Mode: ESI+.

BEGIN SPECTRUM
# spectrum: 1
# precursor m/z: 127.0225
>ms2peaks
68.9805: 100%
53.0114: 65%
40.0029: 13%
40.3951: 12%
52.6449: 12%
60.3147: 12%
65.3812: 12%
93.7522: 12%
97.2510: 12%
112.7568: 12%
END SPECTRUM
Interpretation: Reads as magnesium adduct ion (MgC4H7O3+). This scan alone may not settle the call. Confidence 0.70. Elutes at 0.7 min. Collision energy 20.

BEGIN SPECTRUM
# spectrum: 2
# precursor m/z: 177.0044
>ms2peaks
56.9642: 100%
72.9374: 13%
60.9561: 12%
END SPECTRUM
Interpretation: Reads as inorganic or metal-containing ion. Confidence 0.65. Elutes at 0.7 min. Collision energy 20.

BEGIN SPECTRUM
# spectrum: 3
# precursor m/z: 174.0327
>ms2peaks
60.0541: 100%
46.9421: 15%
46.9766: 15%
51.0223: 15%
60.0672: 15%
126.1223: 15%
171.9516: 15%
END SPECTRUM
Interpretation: Formula candidates: C5H8N3O2S+, score 0.15. Elutes at 0.6 min. Collision energy 20.

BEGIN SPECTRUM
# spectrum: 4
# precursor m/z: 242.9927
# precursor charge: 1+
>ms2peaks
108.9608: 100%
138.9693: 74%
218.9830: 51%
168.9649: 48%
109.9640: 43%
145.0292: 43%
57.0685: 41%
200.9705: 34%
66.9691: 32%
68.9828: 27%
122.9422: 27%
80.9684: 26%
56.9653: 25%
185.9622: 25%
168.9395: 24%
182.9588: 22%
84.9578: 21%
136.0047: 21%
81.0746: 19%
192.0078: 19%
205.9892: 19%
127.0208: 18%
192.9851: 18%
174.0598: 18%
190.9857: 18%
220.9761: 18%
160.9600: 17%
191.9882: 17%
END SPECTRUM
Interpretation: Reads as inorganic or metal-containing ion. Confidence 0.65. Elutes at 0.7 min. Collision energy 20.

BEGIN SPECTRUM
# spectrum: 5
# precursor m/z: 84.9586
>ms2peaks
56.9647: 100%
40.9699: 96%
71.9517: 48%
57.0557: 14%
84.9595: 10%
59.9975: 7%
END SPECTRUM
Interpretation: Reads as inorganic or metal-containing ion. Confidence 0.80. Elutes at 0.7 min. Collision energy 20.

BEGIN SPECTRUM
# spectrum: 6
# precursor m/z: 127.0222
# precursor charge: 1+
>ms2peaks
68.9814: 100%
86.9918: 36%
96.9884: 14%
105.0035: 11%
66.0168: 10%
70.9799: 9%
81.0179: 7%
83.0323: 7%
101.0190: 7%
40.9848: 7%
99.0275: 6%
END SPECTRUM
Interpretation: Reads as magnesium adduct ion (MgC4H7O3+). Confidence 0.72. Elutes at 0.7 min. Collision energy 20.

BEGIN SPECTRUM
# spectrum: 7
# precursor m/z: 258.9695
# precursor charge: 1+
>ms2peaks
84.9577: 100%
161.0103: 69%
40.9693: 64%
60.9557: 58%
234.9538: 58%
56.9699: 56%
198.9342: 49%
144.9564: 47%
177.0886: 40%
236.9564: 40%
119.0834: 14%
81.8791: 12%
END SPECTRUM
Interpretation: Reads as inorganic or metal-containing ion. Confidence 0.65. Elutes at 0.7 min. Collision energy 20.

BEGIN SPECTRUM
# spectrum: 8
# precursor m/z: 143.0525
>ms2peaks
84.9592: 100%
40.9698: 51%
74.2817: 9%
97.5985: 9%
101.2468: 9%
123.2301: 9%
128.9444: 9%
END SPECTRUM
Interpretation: Ion formula probably C2H8N4NaO2+. Another ion of the same compound would help confirm this. Much of the strong signal is not assigned to this ion. Elutes at 0.7 min. Collision energy 20.

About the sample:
Sample origin: Homo sapiens
Mass spectrometer: Bruker TIMS tof MS
Extract: FASP filtrate
Material: urine
Sample: sample source: Urine; chromatography: Reversed phase; Bruker Intensity Solo 1.8 C18-2 (2.1 × 100 mm 1.8 μm 90 Å)
Data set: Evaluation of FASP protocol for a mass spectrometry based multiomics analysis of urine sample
